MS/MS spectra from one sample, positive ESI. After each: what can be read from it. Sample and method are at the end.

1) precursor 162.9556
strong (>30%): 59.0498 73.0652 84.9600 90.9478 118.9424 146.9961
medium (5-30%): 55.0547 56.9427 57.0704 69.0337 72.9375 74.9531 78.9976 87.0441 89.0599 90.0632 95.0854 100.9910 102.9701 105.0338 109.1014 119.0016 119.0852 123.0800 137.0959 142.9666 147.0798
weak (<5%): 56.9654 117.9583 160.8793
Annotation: No confident match or formula. Eluted at 232 s.

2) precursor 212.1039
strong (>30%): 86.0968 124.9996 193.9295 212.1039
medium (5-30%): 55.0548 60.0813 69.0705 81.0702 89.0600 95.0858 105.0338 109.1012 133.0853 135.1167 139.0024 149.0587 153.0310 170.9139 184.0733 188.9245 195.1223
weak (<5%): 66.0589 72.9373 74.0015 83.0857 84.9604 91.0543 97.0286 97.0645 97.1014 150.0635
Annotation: Ion formula probably C7H19NO4P+. Confidence 0.50. Eluted at 150 s.
Fragment ions: m/z 212.1039 C7H19NO4P+ precursor | m/z 184.0733 C5H15NO4P+ | m/z 153.0310 C4H10O4P+ | m/z 124.9996 C2H6O4P+ | m/z 105.0338 C7H5O+ | m/z 97.1014 C7H13+ | m/z 97.0645 C6H9O+ | m/z 95.0858 C7H11+ | m/z 91.0543 C7H7+ | m/z 86.0968 C5H12N+ | m/z 83.0857 C6H11+ | m/z 81.0702 C6H9+ | m/z 69.0705 C5H9+ | m/z 60.0813 C3H10N+ | m/z 55.0548 C4H7+
Ranked candidates for C7H19NO4P [M+H]+: 2-[ethoxy(hydroxy)phosphoryl]oxyethyl-trimethylazanium, CCOP(=O)(O)OCC[N+](C)(C)C, p=15% | other, p=85%

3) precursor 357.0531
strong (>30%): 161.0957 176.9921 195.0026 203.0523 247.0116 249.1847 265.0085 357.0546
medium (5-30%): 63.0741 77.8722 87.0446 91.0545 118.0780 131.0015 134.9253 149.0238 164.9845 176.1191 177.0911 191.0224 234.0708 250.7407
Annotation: Ion C9H19NaO11P+, likely [M+Na]+ of C9H19O11P; structure open. This ion alone may not settle the call. Confidence 0.88. Eluted at 128 s.
Fragment ions: m/z 357.0546 C9H19NaO11P+ precursor | m/z 265.0085 C6H11NaO8P+ | m/z 203.0523 C6H12NaO6+ | m/z 195.0026 C3H9NaO6P+ | m/z 176.9921 C3H7NaO5P+ | m/z 149.0238 C8H5O3+ | m/z 91.0545 C7H7+ | m/z 87.0446 C4H7O2+

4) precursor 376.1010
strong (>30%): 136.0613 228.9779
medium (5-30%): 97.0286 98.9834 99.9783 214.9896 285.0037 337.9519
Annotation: Ion C12H19N5O7P+, likely [M+H]+ of C12H18N5O7P; structure open. A better scan would help confirm this. Confidence 0.85. Eluted at 130 s.
Fragment ions: m/z 285.0037 C10H8NO7P+• | m/z 228.9779 C7H4NO6P+• | m/z 136.0613 C5H6N5+ | m/z 98.9834 H4O4P+ | m/z 97.0286 C5H5O2+
Ranked candidates for C12H18N5O7P [M+H]+: CCOP(=O)(O)OCC1OC(n2cnc3c(N)ncnc32)C(O)C1O, p=17% | other, p=83%

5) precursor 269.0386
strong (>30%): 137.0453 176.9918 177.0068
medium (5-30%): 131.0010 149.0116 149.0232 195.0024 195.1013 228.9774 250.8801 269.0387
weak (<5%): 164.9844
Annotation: Ion C6H15NaO8P+, likely [M+Na]+ of C6H15O8P; structure open. A better scan would help confirm this. Confidence 0.84. Eluted at 131 s.
Fragment ions: m/z 269.0387 C6H15NaO8P+ precursor | m/z 195.0024 C3H9NaO6P+ | m/z 176.9918 C3H7NaO5P+ | m/z 137.0453 C4H9O5+
Ranked candidates for C6H15O8P [M+Na]+: glycero-3-phospho-(1'-glycerol), O=P(O)(OCC(O)CO)OCC(O)CO, p=43% | bis(1,3-dihydroxypropan-2-yl) hydrogen phosphate, O=P(O)(OC(CO)CO)OC(CO)CO, p=6% | other, p=51%

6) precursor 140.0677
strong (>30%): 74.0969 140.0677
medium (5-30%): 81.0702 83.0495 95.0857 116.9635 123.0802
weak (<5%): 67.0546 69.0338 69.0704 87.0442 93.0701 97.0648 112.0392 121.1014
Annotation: Ion formula probably C5H11NNaO2+. This spectrum alone may not be enough to confirm it. Eluted at 110 s.

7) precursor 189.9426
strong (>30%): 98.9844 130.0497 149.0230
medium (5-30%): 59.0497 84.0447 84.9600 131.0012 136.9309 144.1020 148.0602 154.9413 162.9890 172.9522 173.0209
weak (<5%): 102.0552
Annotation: No annotation. Eluted at 133 s.

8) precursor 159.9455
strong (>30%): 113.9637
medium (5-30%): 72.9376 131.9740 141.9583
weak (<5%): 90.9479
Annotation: Reads as inorganic or metal-containing ion. Confidence 0.80. Eluted at 269 s.

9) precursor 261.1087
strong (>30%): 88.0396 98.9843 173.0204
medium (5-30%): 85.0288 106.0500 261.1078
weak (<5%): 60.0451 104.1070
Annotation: Low-mass fragments fit 106.0500 C3H8NO3+, 88.0396 C3H6NO2+, 85.0288 C4H5O2+. Eluted at 115 s.

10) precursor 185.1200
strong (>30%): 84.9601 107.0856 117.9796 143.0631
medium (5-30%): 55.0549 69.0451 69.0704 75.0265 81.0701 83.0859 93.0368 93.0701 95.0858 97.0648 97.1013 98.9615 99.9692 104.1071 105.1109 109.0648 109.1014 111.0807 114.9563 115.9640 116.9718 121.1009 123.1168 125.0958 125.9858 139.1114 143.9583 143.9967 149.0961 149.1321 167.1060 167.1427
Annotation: No confident match or formula. Eluted at 134 s.

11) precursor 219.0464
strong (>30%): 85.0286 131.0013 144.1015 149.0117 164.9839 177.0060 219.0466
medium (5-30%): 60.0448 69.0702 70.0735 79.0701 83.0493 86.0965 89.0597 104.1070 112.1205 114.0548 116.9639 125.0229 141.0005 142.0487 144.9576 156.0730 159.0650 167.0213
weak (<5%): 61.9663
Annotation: Ion formula probably C6H12NaO7+. A better scan would help confirm this. Much of the strong signal is not assigned to this ion. Eluted at 108 s.

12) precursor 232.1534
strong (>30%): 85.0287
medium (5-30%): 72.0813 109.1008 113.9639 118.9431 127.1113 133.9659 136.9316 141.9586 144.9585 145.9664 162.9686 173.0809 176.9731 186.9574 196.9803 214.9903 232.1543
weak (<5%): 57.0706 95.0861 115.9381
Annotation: Ion formula probably C11H22NO4+. Confidence 0.81. Eluted at 129 s.
Fragment ions: m/z 232.1543 C11H22NO4+ precursor | m/z 173.0809 C8H13O4+ | m/z 127.1113 C8H15O+ | m/z 109.1008 C8H13+ | m/z 95.0861 C7H11+ | m/z 85.0287 C4H5O2+ | m/z 72.0813 C4H10N+ | m/z 57.0706 C4H9+

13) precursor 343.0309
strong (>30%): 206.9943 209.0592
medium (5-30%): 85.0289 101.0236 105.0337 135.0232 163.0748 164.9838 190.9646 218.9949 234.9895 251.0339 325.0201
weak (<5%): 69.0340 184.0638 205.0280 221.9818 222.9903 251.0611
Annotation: Neutral losses: H2O to 325.0201. Low-mass fragments fit 101.0236 C4H5O3+, 85.0289 C4H5O2+. Ranked ion formulas (unconfirmed): C12H12N2O8P+, score 0.12. Eluted at 110 s.

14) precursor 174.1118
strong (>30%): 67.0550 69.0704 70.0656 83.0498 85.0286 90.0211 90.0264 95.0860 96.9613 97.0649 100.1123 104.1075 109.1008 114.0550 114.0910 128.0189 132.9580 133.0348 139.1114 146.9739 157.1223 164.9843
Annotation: Ion C8H16NO3+, likely [M+H]+ of C8H15NO3; structure open. Eluted at 109 s.

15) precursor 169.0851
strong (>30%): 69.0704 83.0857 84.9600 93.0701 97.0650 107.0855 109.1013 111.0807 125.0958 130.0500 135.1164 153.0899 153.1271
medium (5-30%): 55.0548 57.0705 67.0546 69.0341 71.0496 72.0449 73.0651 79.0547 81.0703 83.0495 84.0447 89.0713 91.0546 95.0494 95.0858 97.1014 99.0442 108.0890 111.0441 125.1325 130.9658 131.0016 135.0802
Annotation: Ion C9H13O3+, likely [M+H]+ of C9H12O3; structure open. Confidence 0.74. Eluted at 119 s.
Fragment ions: m/z 125.0958 C8H13O+ | m/z 111.0807 C7H11O+ | m/z 111.0441 C6H7O2+ | m/z 107.0855 C8H11+ | m/z 99.0442 C5H7O2+ | m/z 97.1014 C7H13+ | m/z 97.0650 C6H9O+ | m/z 95.0858 C7H11+ | m/z 95.0494 C6H7O+ | m/z 93.0701 C7H9+ | m/z 91.0546 C7H7+ | m/z 83.0857 C6H11+ | m/z 83.0495 C5H7O+ | m/z 81.0703 C6H9+ | m/z 79.0547 C6H7+ | m/z 73.0651 C4H9O+ | m/z 71.0496 C4H7O+ | m/z 69.0704 C5H9+ | m/z 69.0341 C4H5O+ | m/z 67.0546 C5H7+ | m/z 57.0705 C4H9+ | m/z 55.0548 C4H7+

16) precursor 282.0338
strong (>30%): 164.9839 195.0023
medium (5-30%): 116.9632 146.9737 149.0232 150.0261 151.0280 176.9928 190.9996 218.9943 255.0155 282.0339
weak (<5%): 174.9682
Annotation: The ion is C6H14NNaO8P+. This ion alone may not settle the call. Much of the strong signal is not assigned to this ion. Eluted at 122 s.

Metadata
Organisms in the study include: Bacteria, Fungi
Mass spectrometer: Q Exactive Plus
Material: building material coupon swab
Setting: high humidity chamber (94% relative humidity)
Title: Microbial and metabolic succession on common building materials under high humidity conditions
